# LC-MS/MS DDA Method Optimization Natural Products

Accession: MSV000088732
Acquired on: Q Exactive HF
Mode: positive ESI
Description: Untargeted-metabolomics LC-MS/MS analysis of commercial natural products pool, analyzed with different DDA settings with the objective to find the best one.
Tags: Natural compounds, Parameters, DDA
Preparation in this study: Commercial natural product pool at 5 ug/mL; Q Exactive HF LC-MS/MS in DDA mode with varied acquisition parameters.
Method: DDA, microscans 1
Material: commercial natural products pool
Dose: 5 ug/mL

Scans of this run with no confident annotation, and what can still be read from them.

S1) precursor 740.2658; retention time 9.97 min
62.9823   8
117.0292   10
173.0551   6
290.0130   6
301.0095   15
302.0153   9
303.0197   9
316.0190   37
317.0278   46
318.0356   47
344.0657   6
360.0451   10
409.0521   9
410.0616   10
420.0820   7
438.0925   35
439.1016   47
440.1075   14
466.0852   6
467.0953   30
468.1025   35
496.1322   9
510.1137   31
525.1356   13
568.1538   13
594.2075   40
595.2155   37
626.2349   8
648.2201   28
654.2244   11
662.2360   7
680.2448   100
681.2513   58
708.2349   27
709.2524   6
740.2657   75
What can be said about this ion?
Neutral losses: C2H4O2 to 680.2448, C6H10O4 to 594.2075.

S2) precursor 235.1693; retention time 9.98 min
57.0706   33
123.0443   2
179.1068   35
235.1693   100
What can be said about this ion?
Tentatively 3,5-Ditert-butyl-4-hydroxybenzaldehyde, CC(C)(C)c1cc(C=O)cc(C(C)(C)C)c1O (C15H22O2, [M+H]+).
Structure candidates for C15H22O2 [M+H]+, most likely first: 3,5-Ditert-butyl-4-hydroxybenzaldehyde, CC(C)(C)c1cc(C=O)cc(C(C)(C)C)c1O 59%; 3,5-Di-tert-butylsalicylaldehyde, CC(C)(C)c1cc(C=O)c(O)c(C(C)(C)C)c1 6%; other 35%
Peak assignments: 57.0706 = C4H9+; 123.0443 = C7H7O2+; 179.1068 = C11H15O2+; 235.1693 = precursor

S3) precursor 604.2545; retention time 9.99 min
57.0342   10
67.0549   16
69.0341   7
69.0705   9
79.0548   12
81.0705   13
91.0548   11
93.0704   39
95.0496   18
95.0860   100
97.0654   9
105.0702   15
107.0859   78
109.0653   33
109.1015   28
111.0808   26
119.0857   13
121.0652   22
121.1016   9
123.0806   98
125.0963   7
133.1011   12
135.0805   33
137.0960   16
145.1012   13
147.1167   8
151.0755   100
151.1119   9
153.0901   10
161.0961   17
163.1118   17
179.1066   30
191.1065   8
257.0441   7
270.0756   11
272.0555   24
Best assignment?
Best ion formula, uncertain: C34H38NO9+.
Structure candidates for C34H41NO11 [M+H-2H2O]+, most likely first: Demethyl-desacetyl-rifamycin S, CC1=CC=CC(C)C(O)C(C)C(O)C(C)C(O)C(C)C(O)C=COC2(C)Oc3c(C)c(O)c4c(c3C2=O)C(=O)C=C(NC1=O)C4=O 10%; other 90%
Peak assignments: 57.0342 = C3H5O+; 67.0549 = C5H7+; 69.0341 = C4H5O+; 69.0705 = C5H9+; 79.0548 = C6H7+; 81.0705 = C6H9+; 91.0548 = C7H7+; 93.0704 = C7H9+; 95.0496 = C6H7O+; 95.0860 = C7H11+; 97.0654 = C6H9O+; 105.0702 = C8H9+; 107.0859 = C8H11+; 109.0653 = C7H9O+; 109.1015 = C8H13+; 111.0808 = C7H11O+; 119.0857 = C9H11+; 121.0652 = C8H9O+; 121.1016 = C9H13+; 123.0806 = C8H11O+; 125.0963 = C8H13O+; 133.1011 = C10H13+; 135.0805 = C9H11O+; 137.0960 = C9H13O+; 145.1012 = C11H13+; 147.1167 = C11H15+; 151.0755 = C9H11O2+; 151.1119 = C10H15O+; 161.0961 = C11H13O+; 163.1118 = C11H15O+; 179.1066 = C11H15O2+; 191.1065 = C12H15O2+; 257.0441 = C14H9O5+; 270.0756 = C15H12NO4+; 272.0555 = C14H10NO5+

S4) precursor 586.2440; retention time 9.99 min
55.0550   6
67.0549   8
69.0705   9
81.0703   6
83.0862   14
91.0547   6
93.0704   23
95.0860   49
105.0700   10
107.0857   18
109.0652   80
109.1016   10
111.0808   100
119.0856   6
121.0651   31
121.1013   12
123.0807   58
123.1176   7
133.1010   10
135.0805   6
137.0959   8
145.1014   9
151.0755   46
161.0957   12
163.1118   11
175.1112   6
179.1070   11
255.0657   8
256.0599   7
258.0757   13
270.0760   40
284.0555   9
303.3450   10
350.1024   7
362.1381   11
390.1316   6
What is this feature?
Formula candidates: C34H36NO8+ 0.77. Top candidate: [M+H]+ of C34H35NO8. If C34H36NO8+: fragment formulas: 350.1024 C20H16NO5+, 284.0555 C15H10NO5+, 270.0760 C15H12NO4+, 258.0757 C14H12NO4+, 256.0599 C14H10NO4+, 255.0657 C15H11O4+, 179.1070 C11H15O2+, 175.1112 C12H15O+, 163.1118 C11H15O+, 161.0957 C11H13O+, 151.0755 C9H11O2+, 145.1014 C11H13+, 137.0959 C9H13O+, 135.0805 C9H11O+, 133.1010 C10H13+, 123.1176 C9H15+, 123.0807 C8H11O+, 121.1013 C9H13+, 121.0651 C8H9O+, 119.0856 C9H11+, 111.0808 C7H11O+, 109.1016 C8H13+, 109.0652 C7H9O+, 107.0857 C8H11+, 105.0700 C8H9+, 95.0860 C7H11+, 93.0704 C7H9+, 91.0547 C7H7+, 83.0862 C6H11+, 81.0703 C6H9+, 69.0705 C5H9+, 67.0549 C5H7+, 55.0550 C4H7+.

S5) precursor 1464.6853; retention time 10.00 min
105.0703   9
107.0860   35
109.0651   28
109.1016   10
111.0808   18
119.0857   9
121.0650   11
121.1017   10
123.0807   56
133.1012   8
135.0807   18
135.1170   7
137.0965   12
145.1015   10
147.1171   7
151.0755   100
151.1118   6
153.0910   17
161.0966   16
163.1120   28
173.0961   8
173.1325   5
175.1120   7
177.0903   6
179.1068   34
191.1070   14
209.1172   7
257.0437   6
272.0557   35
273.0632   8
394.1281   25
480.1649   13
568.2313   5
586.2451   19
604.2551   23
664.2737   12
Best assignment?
Small ions: 173.1325 C13H17+, 163.1120 C11H15O+, 151.1118 C10H15O+, 151.0755 C9H11O2+, 147.1171 C11H15+, 145.1015 C11H13+, 137.0965 C9H13O+, 135.1170 C10H15+, 135.0807 C9H11O+, 133.1012 C10H13+, 123.0807 C8H11O+, 121.1017 C9H13+, 121.0650 C8H9O+, 119.0857 C9H11+, 111.0808 C7H11O+, 109.1016 C8H13+, 109.0651 C7H9O+, 107.0860 C8H11+, 105.0703 C8H9+.

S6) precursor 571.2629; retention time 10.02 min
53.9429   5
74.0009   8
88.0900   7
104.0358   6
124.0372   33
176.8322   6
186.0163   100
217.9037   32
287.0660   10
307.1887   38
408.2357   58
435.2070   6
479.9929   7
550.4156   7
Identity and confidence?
Tentatively Antimycin A, CCCCCCC1C(=O)OC(C)C(NC(=O)c2cccc(NC=O)c2O)C(=O)OC(C)C1OC(=O)CC(C)C (C28H40N2O9, [M+Na]+).
Structure candidates for C28H40N2O9 [M+Na]+, most likely first: Antimycin A, CCCCCCC1C(=O)OC(C)C(NC(=O)c2cccc(NC=O)c2O)C(=O)OC(C)C1OC(=O)CC(C)C 62%; Antimycin A1a, CCCCCCC1C(=O)OC(C)C(NC(=O)c2cccc(NC=O)c2O)C(=O)OC(C)C1OC(=O)C(C)CC 14%; CCCCCCC1C(=O)OC(C)C(NC(=O)c2cccc(NC=O)c2O)C(=O)OC(C)C1C(C)(CC)C(=O)O 3%; other 21%
Peak assignments: 74.0009 = C3HNNa+; 124.0372 = C4H7NNaO2+; 186.0163 = C8H5NNaO3+; 287.0660 = C14H11N2O5+; 307.1887 = C16H28NaO4+; 408.2357 = C20H35NNaO6+

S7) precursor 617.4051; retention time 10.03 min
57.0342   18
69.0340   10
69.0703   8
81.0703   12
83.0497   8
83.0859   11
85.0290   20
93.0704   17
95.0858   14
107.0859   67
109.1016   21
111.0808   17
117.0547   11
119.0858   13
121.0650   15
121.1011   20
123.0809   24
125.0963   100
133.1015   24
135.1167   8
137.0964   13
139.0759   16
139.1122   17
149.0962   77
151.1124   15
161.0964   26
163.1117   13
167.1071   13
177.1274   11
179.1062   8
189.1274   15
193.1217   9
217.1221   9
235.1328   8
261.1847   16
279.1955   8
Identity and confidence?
Best ion formula, uncertain: C36H57O8+.
Peak assignments: 57.0342 = C3H5O+; 69.0340 = C4H5O+; 69.0703 = C5H9+; 81.0703 = C6H9+; 83.0497 = C5H7O+; 83.0859 = C6H11+; 85.0290 = C4H5O2+; 93.0704 = C7H9+; 95.0858 = C7H11+; 107.0859 = C8H11+; 109.1016 = C8H13+; 111.0808 = C7H11O+; 117.0547 = C5H9O3+; 119.0858 = C9H11+; 121.0650 = C8H9O+; 121.1011 = C9H13+; 123.0809 = C8H11O+; 125.0963 = C8H13O+; 133.1015 = C10H13+; 135.1167 = C10H15+; 137.0964 = C9H13O+; 139.0759 = C8H11O2+; 139.1122 = C9H15O+; 149.0962 = C10H13O+; 151.1124 = C10H15O+; 161.0964 = C11H13O+; 163.1117 = C11H15O+; 167.1071 = C10H15O2+; 177.1274 = C12H17O+; 179.1062 = C11H15O2+; 189.1274 = C13H17O+; 193.1217 = C12H17O2+; 217.1221 = C14H17O2+; 235.1328 = C14H19O3+; 261.1847 = C17H25O2+; 279.1955 = C17H27O3+

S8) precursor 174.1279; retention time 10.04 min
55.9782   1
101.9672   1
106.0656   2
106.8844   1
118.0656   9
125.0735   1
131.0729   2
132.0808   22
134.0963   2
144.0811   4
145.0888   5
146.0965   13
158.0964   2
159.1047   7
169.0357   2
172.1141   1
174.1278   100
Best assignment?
Likely 2,2,4-Trimethyl-1,2-dihydroquinoline, CC1=CC(C)(C)Nc2ccccc21 or a close isomer (C12H15N, [M+H]+). Class: Quinolines and derivatives.
Structure candidates for C12H15N [M+H]+, most likely first: 2,2,4-Trimethyl-1,2-dihydroquinoline, CC1=CC(C)(C)Nc2ccccc21 47%; other 53%
Peak assignments: 106.0656 = C7H8N+; 118.0656 = C8H8N+; 132.0808 = C9H10N+; 134.0963 = C9H12N+; 144.0811 = C10H10N+; 145.0888 = C10H11N+•; 146.0965 = C10H12N+; 158.0964 = C11H12N+; 159.1047 = C11H13N+•; 174.1278 = precursor

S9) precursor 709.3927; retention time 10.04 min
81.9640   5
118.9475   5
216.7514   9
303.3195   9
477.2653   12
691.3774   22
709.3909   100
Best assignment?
Best ion formula, uncertain: C39H58NaO10+. This scan alone may not settle the call.

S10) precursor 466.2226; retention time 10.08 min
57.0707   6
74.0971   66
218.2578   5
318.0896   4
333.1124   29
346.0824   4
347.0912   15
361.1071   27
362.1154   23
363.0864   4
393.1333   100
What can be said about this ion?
Likely formula C27H31NO6 ([M+H]+, ion C27H32NO6+).
Peak assignments: 57.0707 = C4H9+; 74.0971 = C4H12N+; 333.1124 = C21H17O4+; 362.1154 = C22H18O5+•; 393.1333 = C23H21O6+

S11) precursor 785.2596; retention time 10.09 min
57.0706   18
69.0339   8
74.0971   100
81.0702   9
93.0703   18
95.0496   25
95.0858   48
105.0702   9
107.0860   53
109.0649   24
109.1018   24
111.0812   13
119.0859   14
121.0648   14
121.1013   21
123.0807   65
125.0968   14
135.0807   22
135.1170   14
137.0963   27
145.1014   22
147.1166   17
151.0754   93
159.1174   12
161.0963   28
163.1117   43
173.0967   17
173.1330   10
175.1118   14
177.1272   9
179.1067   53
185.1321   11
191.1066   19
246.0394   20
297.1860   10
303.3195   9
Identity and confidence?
Best ion formula, uncertain: C46H41O12+. This ion alone may not settle the call.
Peak assignments: 57.0706 = C4H9+; 69.0339 = C4H5O+; 81.0702 = C6H9+; 93.0703 = C7H9+; 95.0496 = C6H7O+; 95.0858 = C7H11+; 105.0702 = C8H9+; 107.0860 = C8H11+; 109.0649 = C7H9O+; 109.1018 = C8H13+; 111.0812 = C7H11O+; 119.0859 = C9H11+; 121.0648 = C8H9O+; 121.1013 = C9H13+; 123.0807 = C8H11O+; 125.0968 = C8H13O+; 135.0807 = C9H11O+; 135.1170 = C10H15+; 137.0963 = C9H13O+; 145.1014 = C11H13+; 147.1166 = C11H15+; 151.0754 = C9H11O2+; 159.1174 = C12H15+; 161.0963 = C11H13O+; 163.1117 = C11H15O+; 173.0967 = C12H13O+; 173.1330 = C13H17+; 175.1118 = C12H15O+; 177.1272 = C12H17O+; 179.1067 = C11H15O2+; 185.1321 = C14H17+; 191.1066 = C12H15O2+; 297.1860 = C20H25O2+

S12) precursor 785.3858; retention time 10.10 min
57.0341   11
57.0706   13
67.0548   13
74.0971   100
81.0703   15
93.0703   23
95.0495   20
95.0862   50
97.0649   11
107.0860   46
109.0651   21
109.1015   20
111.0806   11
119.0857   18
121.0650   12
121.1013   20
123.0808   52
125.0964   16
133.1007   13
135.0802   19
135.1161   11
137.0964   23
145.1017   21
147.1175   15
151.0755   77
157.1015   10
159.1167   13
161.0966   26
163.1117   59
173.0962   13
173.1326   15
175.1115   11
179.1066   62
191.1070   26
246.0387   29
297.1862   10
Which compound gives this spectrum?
Tentatively COC1C=COC2(C)Oc3c(C)c(O)c4c(O)c(c(CN(C)CCO)c(O)c4c3C2=O)NC(=O)C(C)=CC=CC(C)C(O)C(C)C(O)C(C)C(OC(C)=O)C1C or a related isomer (C41H56N2O13, [M+H]+).
Peak assignments: 57.0341 = C3H5O+; 57.0706 = C4H9+; 67.0548 = C5H7+; 74.0971 = C4H12N+; 81.0703 = C6H9+; 93.0703 = C7H9+; 95.0495 = C6H7O+; 95.0862 = C7H11+; 97.0649 = C6H9O+; 107.0860 = C8H11+; 109.0651 = C7H9O+; 109.1015 = C8H13+; 111.0806 = C7H11O+; 119.0857 = C9H11+; 121.0650 = C8H9O+; 121.1013 = C9H13+; 123.0808 = C8H11O+; 125.0964 = C8H13O+; 133.1007 = C10H13+; 135.0802 = C9H11O+; 135.1161 = C10H15+; 137.0964 = C9H13O+; 145.1017 = C11H13+; 147.1175 = C11H15+; 151.0755 = C9H11O2+; 157.1015 = C12H13+; 159.1167 = C12H15+; 161.0966 = C11H13O+; 163.1117 = C11H15O+; 173.0962 = C12H13O+; 173.1326 = C13H17+; 175.1115 = C12H15O+; 179.1066 = C11H15O2+; 191.1070 = C12H15O2+; 297.1862 = C20H25O2+

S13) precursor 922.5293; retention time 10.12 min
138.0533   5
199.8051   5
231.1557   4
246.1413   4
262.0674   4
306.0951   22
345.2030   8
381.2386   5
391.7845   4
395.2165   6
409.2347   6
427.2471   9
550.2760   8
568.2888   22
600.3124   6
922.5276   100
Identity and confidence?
Tentatively COC1CC2CCC(C)C(O)(O2)C(=O)C(=O)N2CCCC2C(=O)OC(C(C)CC2CCC(O)C(OC)C2)CC(=O)C(C)C=C(C)C(O)C(OC)C(=O)C(C)CC(C)C=CC=CC=C1C or a related isomer (C50H77NO13, [M+Na]+).
Structure candidates for C50H77NO13 [M+Na]+, most likely first: COC1CC2CCC(C)C(O)(O2)C(=O)C(=O)N2CCCC2C(=O)OC(C(C)CC2CCC(O)C(OC)C2)CC(=O)C(C)C=C(C)C(O)C(OC)C(=O)C(C)CC(C)C=CC=CC=C1C 16%; COC1CC(CC(C)C2CC(=O)C(C)C=C(C)C(O)C(OC)C(=O)C(C)CC(C)C=CC=CC=C(C)C(O)CC3CCC(C)C(O)(O3)C(=O)C(=O)N3CCCCC3C(=O)O2)CCC1O 12%; COC1CC2CCC(C)C(O)(O2)C(=O)C(=O)N2CCCCC2C(=O)OC(C(C)CC2CCC(O)C(O)C2)CC(=O)C(C)=CC(C)C(O)C(OC)C(=O)C(C)CC(C)C=CC=CC=C1C 7%; COC1CC2CCC(C)C(O)(O2)C(=O)C(=O)N2CCCCC2C(=O)OC(C(C)CC2CCC(O)C(OC)C2)CC(=O)C(C)C=C(C)C(O)C(O)C(=O)C(C)CC(C)C=CC=CC=C1C 6%; other 59%
Peak assignments: 138.0533 = C5H9NNaO2+; 246.1413 = C19H18+•; 306.0951 = C13H17NNaO6+; 409.2347 = C24H34NaO4+; 427.2471 = C24H36NaO5+; 550.2760 = C27H43NaO10+•; 568.2888 = C30H43NNaO8+; 600.3124 = C28H49NaO12+•; 922.5276 = precursor

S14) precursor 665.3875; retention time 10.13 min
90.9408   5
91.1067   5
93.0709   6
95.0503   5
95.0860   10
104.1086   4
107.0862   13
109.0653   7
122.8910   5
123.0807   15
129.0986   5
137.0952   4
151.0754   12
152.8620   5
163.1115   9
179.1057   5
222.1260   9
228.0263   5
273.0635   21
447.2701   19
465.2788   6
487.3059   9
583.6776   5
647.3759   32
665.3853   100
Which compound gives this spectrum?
Likely formula C34H58O11 ([M+Na]+, ion C34H58NaO11+).
Structure candidates for C34H58O11 [M+Na]+, most likely first: 3-O-Demethylmonensin B, CC1CC(C)C(O)(CO)OC1C1CC(C)C(C2(C)CCC(C3(C)CCC4(CC(O)C(C)C(C(C)C(O)C(C)C(=O)O)O4)O3)O2)O1 7%; 2-Demethylmonensin B, COC(CC(=O)O)C(C)C1OC2(CCC(C)(C3CCC(C)(C4OC(C5OC(O)(CO)C(C)CC5C)CC4C)O3)O2)CC(O)C1C 3%; other 90%
Peak assignments: 93.0709 = C7H9+; 95.0860 = C7H11+; 107.0862 = C8H11+; 109.0653 = C7H9O+; 123.0807 = C8H11O+; 151.0754 = C9H11O2+; 163.1115 = C11H15O+; 222.1260 = C13H18O3+•; 228.0263 = C9H8O7+•; 647.3759 = C34H56NaO10+; 665.3853 = precursor

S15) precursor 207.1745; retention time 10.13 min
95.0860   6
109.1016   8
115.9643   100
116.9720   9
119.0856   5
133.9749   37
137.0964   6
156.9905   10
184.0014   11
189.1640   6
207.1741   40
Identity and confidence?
Likely formula C14H22O ([M+H]+, ion C14H23O+). Much of the strong signal is not assigned to this ion.
